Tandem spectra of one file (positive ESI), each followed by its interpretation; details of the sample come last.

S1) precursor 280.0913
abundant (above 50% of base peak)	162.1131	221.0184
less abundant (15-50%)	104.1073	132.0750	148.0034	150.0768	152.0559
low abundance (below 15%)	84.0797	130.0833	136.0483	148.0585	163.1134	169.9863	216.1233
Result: Tentatively Glycero-3-phosphocholine, C[N+](C)(C)CCOP(=O)([O-])OCC(O)CO (C8H20NO6P, [M+Na]+). Class: Glycerophospholipids. A better scan would help confirm this. (p = 0.60). It comes off at 15 s.
Possible structures for C8H20NO6P [M+Na]+ (probability): Glycero-3-phosphocholine, C[N+](C)(C)CCOP(=O)([O-])OCC(O)CO (60%) | beta-glycerylphosphocholine, C[N+](C)(C)CCOP(=O)([O-])OC(CO)CO (11%) | not listed (29%)
Peak formulas, by exact mass: 84.0797: C5H10N+ | 104.1073: C5H14NO+ | 162.1131: C7H16NO3+ | 221.0184: C5H11NaO6P+ (C3H9N lost)

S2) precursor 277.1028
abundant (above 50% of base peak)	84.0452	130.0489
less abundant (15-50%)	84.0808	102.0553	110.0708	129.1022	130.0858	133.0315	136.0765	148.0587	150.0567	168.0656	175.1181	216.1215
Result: The ion is C10H17N2O7+. It comes off at 19 s.

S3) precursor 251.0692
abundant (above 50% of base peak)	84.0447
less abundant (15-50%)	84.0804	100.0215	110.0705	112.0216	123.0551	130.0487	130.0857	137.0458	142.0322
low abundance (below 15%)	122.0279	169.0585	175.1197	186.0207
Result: [M+H]+ of C8H14N2O5S; probably gamma-Glutamylcysteine, NC(CCC(=O)NC(CS)C(=O)O)C(=O)O or a near isomer. Class: Carboxylic acids and derivatives. (p = 0.77). It comes off at 20 s.
Possible structures for C8H14N2O5S [M+H]+ (probability): gamma-Glutamylcysteine, NC(CCC(=O)NC(CS)C(=O)O)C(=O)O (44%) | NC(=O)CCC(NC(CS)C(=O)O)C(=O)O (10%) | not listed (46%)
Peak formulas, by exact mass: 84.0447: C4H6NO+ | 84.0804: C5H10N+ | 100.0215: C4H6NS+ | 112.0216: C5H6NS+ | 123.0551: C6H7N2O+ | 130.0487: C5H8NO3+ | 130.0857: C6H12NO2+ | 142.0322: C6H8NOS+ | 186.0207: C7H8NO3S+ (CH7NO2 lost)

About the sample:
Sample origin: Mus musculus
Acquired on: impact
Preparation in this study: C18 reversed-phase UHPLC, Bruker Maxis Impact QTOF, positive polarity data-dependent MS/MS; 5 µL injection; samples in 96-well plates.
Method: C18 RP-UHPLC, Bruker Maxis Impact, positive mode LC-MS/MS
